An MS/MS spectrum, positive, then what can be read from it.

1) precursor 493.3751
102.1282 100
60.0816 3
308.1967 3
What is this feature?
Small ions: 102.1282 C6H16N+. Candidate ion formulas, none certain: C27H49N4O4+ (83% of fragment height). Top candidate: [M+H]+ of C27H48N4O4. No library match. Observed at 140 s. CE 30.

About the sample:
Organism: Homo sapiens
MS platform: Thermo Q Exactive Orbitrap
Study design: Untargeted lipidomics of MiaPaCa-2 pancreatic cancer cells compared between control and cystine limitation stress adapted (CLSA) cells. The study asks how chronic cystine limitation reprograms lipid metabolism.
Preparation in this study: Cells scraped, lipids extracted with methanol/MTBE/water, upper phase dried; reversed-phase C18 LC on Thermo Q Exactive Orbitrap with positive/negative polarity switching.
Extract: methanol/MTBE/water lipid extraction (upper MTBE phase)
Strain: MiaPaCa-2
Material: pancreatic cancer cells
This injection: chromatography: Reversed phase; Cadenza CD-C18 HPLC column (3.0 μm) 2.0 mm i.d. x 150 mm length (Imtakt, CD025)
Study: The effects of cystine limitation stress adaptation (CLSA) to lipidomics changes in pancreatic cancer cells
